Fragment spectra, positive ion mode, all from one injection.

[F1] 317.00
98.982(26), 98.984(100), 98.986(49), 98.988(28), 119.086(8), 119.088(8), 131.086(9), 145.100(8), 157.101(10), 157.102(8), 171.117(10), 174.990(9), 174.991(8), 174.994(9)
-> No confident match or formula. RT = 9.4 min

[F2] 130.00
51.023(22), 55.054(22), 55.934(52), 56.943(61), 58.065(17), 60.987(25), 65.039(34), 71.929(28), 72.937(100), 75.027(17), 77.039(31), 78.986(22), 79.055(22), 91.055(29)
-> Not annotated. RT = 0.0 min

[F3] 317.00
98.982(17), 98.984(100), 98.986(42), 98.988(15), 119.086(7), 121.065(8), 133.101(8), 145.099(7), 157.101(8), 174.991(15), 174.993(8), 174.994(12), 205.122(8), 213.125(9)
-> Unknown. RT = 8.8 min

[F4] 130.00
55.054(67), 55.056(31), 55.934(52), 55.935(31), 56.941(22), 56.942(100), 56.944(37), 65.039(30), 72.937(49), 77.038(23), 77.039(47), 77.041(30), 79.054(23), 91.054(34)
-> Unknown. RT = 7.7 min

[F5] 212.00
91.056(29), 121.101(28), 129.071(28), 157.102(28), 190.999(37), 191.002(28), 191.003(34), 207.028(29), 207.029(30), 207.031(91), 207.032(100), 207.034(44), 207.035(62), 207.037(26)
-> No confident match or formula. RT = 9.3 min

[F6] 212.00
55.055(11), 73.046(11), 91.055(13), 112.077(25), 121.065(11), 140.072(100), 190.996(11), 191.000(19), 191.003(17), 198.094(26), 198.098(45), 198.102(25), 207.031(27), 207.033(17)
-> Not annotated. RT = 5.3 min

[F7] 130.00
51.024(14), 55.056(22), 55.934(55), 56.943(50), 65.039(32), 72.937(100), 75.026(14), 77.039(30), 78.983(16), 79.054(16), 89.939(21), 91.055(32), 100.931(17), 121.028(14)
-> No annotation. RT = 2.1 min

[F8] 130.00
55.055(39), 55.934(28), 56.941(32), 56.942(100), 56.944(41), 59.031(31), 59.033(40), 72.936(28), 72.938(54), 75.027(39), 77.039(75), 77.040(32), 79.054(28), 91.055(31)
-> No confident match or formula. RT = 9.6 min

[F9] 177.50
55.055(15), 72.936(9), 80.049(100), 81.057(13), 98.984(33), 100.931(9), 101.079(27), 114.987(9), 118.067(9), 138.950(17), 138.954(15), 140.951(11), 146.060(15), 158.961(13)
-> Reads as inorganic or metal-containing ion. A better scan would help confirm this. Confidence 0.78. RT = 1.9 min

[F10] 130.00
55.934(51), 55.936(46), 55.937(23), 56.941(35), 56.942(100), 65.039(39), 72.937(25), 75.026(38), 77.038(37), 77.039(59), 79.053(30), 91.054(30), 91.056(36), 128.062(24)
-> Not annotated. RT = 8.4 min

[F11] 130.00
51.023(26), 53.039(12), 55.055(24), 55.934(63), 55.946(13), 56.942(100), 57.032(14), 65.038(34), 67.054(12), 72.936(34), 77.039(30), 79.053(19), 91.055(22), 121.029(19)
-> Unknown. RT = 4.3 min

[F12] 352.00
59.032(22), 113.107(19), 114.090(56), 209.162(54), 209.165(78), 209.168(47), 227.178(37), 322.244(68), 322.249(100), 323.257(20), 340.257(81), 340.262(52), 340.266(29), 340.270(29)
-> Low-mass fragments fit 113.107 C6H13N2+. RT = 7.2 min

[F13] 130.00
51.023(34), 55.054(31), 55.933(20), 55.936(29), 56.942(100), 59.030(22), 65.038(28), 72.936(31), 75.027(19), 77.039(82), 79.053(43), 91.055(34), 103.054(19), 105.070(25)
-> Unknown. RT = 9.1 min

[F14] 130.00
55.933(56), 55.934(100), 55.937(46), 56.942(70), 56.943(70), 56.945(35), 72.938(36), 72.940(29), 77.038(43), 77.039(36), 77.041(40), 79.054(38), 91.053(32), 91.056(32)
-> Not annotated. RT = 8.1 min

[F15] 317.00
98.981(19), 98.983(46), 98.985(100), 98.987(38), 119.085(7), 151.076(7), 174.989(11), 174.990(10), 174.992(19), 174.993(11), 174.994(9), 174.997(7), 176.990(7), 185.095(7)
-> No annotation. RT = 6.0 min

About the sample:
Source given for the study: Water
Sample: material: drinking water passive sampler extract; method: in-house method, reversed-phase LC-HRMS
